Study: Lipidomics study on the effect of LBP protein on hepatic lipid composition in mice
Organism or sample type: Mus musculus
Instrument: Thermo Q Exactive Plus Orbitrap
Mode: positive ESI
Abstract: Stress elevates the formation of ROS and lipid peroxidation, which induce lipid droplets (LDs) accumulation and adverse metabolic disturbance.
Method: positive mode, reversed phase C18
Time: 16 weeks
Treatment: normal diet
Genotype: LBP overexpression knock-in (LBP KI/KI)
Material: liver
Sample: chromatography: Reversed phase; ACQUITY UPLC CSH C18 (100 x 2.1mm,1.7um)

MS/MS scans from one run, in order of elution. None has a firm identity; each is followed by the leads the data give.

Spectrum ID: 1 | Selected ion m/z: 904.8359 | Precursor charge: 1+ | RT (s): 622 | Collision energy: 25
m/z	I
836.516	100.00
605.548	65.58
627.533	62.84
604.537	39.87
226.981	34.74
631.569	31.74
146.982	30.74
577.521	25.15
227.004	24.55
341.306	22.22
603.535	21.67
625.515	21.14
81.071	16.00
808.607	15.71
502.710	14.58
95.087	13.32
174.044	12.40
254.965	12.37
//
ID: The ion is C57H110NO6+.

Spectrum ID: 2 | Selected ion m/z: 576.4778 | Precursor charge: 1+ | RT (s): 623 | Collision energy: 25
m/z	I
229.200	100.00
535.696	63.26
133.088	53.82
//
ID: The ion is C34H67KNO3+. Another ion of the same compound would help confirm this.

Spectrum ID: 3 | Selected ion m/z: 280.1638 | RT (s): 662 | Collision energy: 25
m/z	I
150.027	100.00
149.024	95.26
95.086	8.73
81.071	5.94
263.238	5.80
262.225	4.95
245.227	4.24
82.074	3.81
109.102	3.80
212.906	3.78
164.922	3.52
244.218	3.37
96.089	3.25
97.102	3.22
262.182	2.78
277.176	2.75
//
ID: The ion is C16H23O4+. The selected precursor is its M+1 isotope peak.

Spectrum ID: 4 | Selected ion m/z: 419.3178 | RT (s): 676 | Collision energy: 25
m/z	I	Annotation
149.024	100.00	C8H5O3+
85.102	45.58	C6H13+
90.977	42.72
282.907	29.15
350.891	20.63
132.833	11.59
//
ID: Likely Diisononyl phthalate, CC(C)CCCCCCOC(=O)c1ccccc1C(=O)OCCCCCCC(C)C or a close isomer (C26H42O4, [M+H]+). Likely class: Benzene and substituted derivatives.
Ranked candidates for C26H42O4 [M+H]+: Diisononyl phthalate, CC(C)CCCCCCOC(=O)c1ccccc1C(=O)OCCCCCCC(C)C 0.31 | Bis(3,5,5-trimethylhexyl) phthalate, CC(CCOC(=O)c1ccccc1C(=O)OCCC(C)CC(C)(C)C)CC(C)(C)C 0.04 | none of these 0.65

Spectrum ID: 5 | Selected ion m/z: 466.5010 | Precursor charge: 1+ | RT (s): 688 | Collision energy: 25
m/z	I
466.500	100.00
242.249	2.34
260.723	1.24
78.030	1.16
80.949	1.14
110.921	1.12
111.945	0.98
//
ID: Ion formula probably C31H64NO+.

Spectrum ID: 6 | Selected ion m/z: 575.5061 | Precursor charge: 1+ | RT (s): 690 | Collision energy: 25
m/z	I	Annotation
575.506	100.00	C37H67O4+ (precursor)
95.086	23.32	C7H11+
81.071	16.87	C6H9+
109.102	14.39	C8H13+
123.118	9.27	C9H15+
263.239	9.00	C18H31O+
83.086	8.54	C6H11+
85.102	7.56	C6H13+
239.238	5.80
121.102	5.36	C9H13+
313.275	5.32
97.102	4.98	C7H13+
137.133	4.54	C10H17+
135.117	4.22	C10H15+
93.071	3.93	C7H9+
245.228	3.72	C18H29+
149.133	3.43	C11H17+
226.750	3.16
161.133	2.55	C12H17+
107.086	2.49	C8H11+
163.149	2.40	C12H19+
79.055	2.38	C6H7+
//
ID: C37H67O4+; most likely C37H68O5 as [M+H-H2O]+. No structure assigned. Likely class: Glycerolipids. A better scan would help confirm this.

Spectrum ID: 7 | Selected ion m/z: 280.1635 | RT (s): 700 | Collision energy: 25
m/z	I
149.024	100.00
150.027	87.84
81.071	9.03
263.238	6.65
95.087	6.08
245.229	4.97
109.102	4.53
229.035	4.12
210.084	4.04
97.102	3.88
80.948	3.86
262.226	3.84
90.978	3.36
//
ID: Tentatively Butyl isobutyl phthalate, CCCCOC(=O)c1ccccc1C(=O)OCC(C)C or a related isomer (C16H22O4, [M+H]+). Likely class: Benzene and substituted derivatives. The selected precursor is its M+1 isotope peak.

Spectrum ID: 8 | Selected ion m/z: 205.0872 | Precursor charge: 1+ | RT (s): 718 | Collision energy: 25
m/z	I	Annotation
149.024	100.00	C8H5O3+
84.961	2.15
//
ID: Ion formula probably C12H13O3+.
Ranked candidates for C12H14O4 [M+H-H2O]+: Diethyl phthalate, CCOC(=O)c1ccccc1C(=O)OCC 0.27 | none of these 0.73

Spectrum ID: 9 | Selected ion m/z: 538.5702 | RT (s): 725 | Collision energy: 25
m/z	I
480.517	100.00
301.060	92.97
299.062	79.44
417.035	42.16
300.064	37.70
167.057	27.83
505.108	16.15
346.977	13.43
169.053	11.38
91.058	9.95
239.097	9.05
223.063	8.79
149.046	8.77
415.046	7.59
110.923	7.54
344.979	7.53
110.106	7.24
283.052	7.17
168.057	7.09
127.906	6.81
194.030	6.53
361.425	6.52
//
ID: Fragments with one fitting formula: 168.057 C10H6N3+, 149.046 C5H9O5+.

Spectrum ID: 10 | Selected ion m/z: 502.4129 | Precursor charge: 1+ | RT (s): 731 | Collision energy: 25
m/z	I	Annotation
467.379	100.00
313.275	96.68	C19H37O3+
229.145	69.73	C12H21O4+
109.102	29.20	C8H13+
173.119	17.07	C9H17O3+
341.269	14.36
130.852	13.85
95.086	12.87	C7H11+
77.106	12.78
278.957	12.18
459.024	11.65
//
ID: The ion is C28H56NO6+. Likely class: Glycerolipids.

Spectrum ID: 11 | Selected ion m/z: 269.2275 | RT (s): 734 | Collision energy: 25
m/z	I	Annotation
251.202	100.00
95.087	39.23	C7H11+
269.227	39.01	C20H29+ (precursor)
233.192	29.47
81.071	29.39	C6H9+
121.102	27.71	C9H13+
109.102	25.15	C8H13+
155.144	21.74
223.207	21.53
135.117	21.00	C10H15+
93.071	19.45	C7H9+
215.181	19.08	C16H23+
141.128	18.44
149.133	17.26	C11H17+
123.118	16.75	C9H15+
107.086	15.08	C8H11+
119.086	11.17	C9H11+
132.988	10.17
133.102	9.98	C10H13+
83.086	9.89	C6H11+
79.055	9.84	C6H7+
173.134	9.36	C13H17+
//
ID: The ion is C20H29+. May be an in-source fragment. The spectrum may be mixed.

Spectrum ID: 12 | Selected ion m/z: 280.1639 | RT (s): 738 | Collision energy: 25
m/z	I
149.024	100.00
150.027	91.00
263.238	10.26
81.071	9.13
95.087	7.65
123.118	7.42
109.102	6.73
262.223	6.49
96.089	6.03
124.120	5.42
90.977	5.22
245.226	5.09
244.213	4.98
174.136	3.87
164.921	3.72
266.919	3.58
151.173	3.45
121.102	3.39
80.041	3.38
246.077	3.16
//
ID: The ion is C16H23O4+. The selected precursor is its M+1 isotope peak. The spectrum may be mixed.

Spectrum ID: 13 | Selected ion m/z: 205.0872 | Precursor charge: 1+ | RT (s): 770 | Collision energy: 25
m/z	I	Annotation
149.024	100.00	C8H5O3+
84.961	2.66
90.978	2.56
//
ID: Ion formula probably C12H13O3+.
Ranked candidates for C12H14O4 [M+H-H2O]+: Diethyl phthalate, CCOC(=O)c1ccccc1C(=O)OCC 0.27 | none of these 0.73

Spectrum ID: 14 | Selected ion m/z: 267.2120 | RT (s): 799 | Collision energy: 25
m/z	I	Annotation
249.186	100.00
81.071	92.33	C6H9+
95.087	75.10	C7H11+
145.102	62.79	C11H13+
93.071	57.28	C7H9+
173.133	52.54	C13H17+
135.118	50.59	C10H15+
119.086	47.05	C9H11+
133.102	45.80	C10H13+
107.087	45.24	C8H11+
109.102	44.21	C8H13+
211.149	41.53
121.102	41.41	C9H13+
187.148	36.89
221.191	31.74
79.055	31.52	C6H7+
197.134	29.76	C15H17+
105.071	29.61	C8H9+
239.202	22.95
169.102	22.68	C13H13+
131.087	22.40	C10H11+
159.118	21.45	C12H15+
//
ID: The ion is C20H27+.

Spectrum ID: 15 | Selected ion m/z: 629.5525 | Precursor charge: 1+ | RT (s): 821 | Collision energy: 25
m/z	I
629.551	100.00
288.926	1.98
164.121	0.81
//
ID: The ion is C39H74NaO4+. Another ion of the same compound would help confirm this.

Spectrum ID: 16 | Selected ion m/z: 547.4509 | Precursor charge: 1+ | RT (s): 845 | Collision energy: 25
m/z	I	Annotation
269.227	100.00
95.086	20.98	C7H11+
81.071	15.14	C6H9+
93.071	14.86	C7H9+
213.164	11.40
107.087	9.88	C8H11+
119.086	9.61	C9H11+
199.149	9.39	C15H19+
145.103	7.86	C11H13+
189.165	7.17	C14H21+
175.150	6.99	C13H19+
305.142	5.84
164.922	5.54
159.118	5.40	C12H15+
159.054	5.36
321.751	5.22
185.134	5.10	C14H17+
88.010	5.00
219.839	4.71
214.174	4.71
//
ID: Tentatively VAE 16:0, CCCCCCCCCCCCCCCC(=O)OCC=C(C)C=CC=C(C)C=CC1=C(C)CCCC1(C)C or a related isomer (C36H60O2, [M+Na]+).
Ranked candidates for C36H60O2 [M+Na]+: VAE 16:0, CCCCCCCCCCCCCCCC(=O)OCC=C(C)C=CC=C(C)C=CC1=C(C)CCCC1(C)C 0.52 | CCCCCCCCCCCCCCC(CC=C(C)C=CC=C(C)C=CC1=C(C)CCCC1(C)C)C(=O)O 0.04 | none of these 0.44

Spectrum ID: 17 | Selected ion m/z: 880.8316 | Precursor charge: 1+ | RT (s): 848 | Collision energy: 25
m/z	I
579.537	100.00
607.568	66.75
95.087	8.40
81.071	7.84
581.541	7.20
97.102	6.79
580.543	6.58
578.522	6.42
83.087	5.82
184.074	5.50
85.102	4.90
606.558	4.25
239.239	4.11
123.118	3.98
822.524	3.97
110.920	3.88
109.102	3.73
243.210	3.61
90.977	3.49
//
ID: The ion is C55H110NO6+.

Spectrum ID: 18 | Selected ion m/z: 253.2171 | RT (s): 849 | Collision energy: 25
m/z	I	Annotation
98.985	100.00
95.086	83.20	C7H11+
81.071	71.68	C6H9+
109.102	56.74	C8H13+
217.197	50.73	C16H25+
235.208	41.43	C16H27O+
83.086	35.11	C6H11+
97.102	34.57	C7H13+
123.117	31.15	C9H15+
147.117	25.51
135.117	24.07	C10H15+
225.222	23.93
133.102	22.64	C10H13+
121.102	21.80	C9H13+
161.133	21.45
137.133	20.01	C10H17+
197.118	19.73
119.087	18.81	C9H11+
184.982	15.71
253.219	15.67	C16H29O2+ (precursor)
107.086	15.62	C8H11+
85.102	15.28	C6H13+
//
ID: The ion is C16H29O2+.

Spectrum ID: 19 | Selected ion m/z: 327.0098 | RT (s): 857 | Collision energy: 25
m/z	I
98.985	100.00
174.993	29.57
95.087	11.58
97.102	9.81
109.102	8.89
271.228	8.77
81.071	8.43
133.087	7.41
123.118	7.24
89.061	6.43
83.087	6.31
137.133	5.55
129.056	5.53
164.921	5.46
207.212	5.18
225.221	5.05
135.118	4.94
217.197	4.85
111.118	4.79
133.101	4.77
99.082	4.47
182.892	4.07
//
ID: The ion is C9H19Cl3O4P+. The spectrum may be mixed.

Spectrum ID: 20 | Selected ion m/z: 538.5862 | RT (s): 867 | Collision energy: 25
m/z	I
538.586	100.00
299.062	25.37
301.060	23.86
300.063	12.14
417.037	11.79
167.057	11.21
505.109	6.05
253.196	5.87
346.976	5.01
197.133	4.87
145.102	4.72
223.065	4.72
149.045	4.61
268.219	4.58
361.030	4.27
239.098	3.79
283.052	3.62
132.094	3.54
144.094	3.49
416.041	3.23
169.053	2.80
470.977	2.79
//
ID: Unassigned. The spectrum may be mixed.

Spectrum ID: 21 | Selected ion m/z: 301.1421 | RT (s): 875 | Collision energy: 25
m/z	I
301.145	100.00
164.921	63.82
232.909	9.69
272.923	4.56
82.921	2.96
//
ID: The ion is C16H22NaO4+. Another ion of the same compound would help confirm this.

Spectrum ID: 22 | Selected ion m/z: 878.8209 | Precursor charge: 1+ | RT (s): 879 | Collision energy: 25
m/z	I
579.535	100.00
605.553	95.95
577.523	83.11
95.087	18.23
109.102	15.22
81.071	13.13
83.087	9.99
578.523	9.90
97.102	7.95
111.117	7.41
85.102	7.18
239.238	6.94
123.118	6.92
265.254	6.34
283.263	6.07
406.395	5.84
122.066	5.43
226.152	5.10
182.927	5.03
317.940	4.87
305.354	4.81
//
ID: The ion is C55H108NO6+.
